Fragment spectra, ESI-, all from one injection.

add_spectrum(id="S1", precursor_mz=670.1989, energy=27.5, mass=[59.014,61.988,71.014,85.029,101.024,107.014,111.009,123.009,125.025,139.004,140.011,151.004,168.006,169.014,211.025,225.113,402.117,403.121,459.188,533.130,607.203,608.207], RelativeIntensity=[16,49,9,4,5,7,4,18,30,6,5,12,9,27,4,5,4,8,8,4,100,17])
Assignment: Fragment formulas: 169.014 C7H5O5-, 125.025 C6H5O3-, 59.014 C2H3O2-. Best ion formula, uncertain: C29H36NO17-. (p = 0.78).

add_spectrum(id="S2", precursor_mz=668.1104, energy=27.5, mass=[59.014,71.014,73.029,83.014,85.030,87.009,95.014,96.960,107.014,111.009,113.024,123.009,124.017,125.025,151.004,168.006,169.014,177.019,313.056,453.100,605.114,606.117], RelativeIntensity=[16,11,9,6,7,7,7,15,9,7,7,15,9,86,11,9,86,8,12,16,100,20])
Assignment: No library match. Ranked ion formulas (unconfirmed): C19H30N3O21S-, score 0.51. Under C19H30N3O21S-: assigned ions: 453.100 C15H21N2O14-, 169.014 C7H5O5-, 125.025 C6H5O3-.

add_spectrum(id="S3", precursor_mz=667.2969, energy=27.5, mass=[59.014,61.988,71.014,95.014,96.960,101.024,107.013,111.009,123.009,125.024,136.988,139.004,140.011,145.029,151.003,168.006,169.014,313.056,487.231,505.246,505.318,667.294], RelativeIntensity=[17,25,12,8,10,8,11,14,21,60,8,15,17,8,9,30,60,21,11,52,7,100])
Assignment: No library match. Formula: undetermined. Losses from the precursor: C6H10O5 to 505.246. Fragments with one fitting formula: 125.024 C6H5O3-, 111.009 C5H3O3-, 101.024 C4H5O3-, 95.014 C5H3O2-, 71.014 C3H3O2-, 59.014 C2H3O2-.

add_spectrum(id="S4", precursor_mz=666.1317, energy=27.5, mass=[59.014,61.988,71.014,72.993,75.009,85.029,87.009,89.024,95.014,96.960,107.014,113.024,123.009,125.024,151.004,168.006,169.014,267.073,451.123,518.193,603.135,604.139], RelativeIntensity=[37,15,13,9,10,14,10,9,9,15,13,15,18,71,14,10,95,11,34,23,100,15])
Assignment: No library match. Formula: undetermined. Fragments with one fitting formula: 125.024 C6H5O3-, 113.024 C5H5O3-, 89.024 C3H5O3-, 87.009 C3H3O3-, 85.029 C4H5O2-, 75.009 C2H3O3-, 71.014 C3H3O2-, 59.014 C2H3O2-. Often a marker: 113.024 (hexuronic acid or hexose fragment); isomers are possible.

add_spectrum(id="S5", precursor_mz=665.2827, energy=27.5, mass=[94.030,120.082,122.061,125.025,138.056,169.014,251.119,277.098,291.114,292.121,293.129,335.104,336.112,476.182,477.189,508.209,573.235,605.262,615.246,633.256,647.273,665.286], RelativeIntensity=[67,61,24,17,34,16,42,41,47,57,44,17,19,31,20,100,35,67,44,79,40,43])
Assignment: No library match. Formula: undetermined. Losses from the precursor: H2O to 647.273, CH4O to 633.256, C2H4O2 to 605.262. Fragments with one fitting formula: 138.056 C7H8NO2-, 125.025 C6H5O3-, 122.061 C7H8NO-, 120.082 C8H10N-, 94.030 C5H4NO-.

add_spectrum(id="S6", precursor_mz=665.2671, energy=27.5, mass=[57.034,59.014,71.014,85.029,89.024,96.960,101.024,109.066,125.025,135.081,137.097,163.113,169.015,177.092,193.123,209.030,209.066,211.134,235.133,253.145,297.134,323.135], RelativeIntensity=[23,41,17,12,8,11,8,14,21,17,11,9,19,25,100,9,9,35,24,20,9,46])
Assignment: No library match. Formula: undetermined. Fragments with one fitting formula: 137.097 C9H13O-, 135.081 C9H11O-, 125.025 C6H5O3-, 109.066 C7H9O-, 85.029 C4H5O2-, 71.014 C3H3O2-, 59.014 C2H3O2-, 57.034 C3H5O-.

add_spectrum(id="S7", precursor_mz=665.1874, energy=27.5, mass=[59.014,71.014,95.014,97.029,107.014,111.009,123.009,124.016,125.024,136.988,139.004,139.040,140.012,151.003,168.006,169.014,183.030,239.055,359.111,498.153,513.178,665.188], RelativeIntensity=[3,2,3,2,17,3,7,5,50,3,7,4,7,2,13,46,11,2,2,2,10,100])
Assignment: Fragments: 183.030 C8H7O5-, 169.014 C7H5O5-, 125.024 C6H5O3-. Best ion formula, uncertain: C34H33O14-. (p = 0.83).

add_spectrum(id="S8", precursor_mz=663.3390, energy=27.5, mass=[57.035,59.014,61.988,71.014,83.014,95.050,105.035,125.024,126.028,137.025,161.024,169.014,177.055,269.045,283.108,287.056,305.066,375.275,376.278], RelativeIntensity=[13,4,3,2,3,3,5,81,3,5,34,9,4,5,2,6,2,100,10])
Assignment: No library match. Formula: undetermined. Fragments with one fitting formula: 125.024 C6H5O3-, 57.035 C3H5O-.

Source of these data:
Species named by the depositors: Calliandra haematocephala
Acquired on: Q Exactive
Dataset: Reference metabolome of Calliandra haematocephala, several tissues, redundant spectra removed
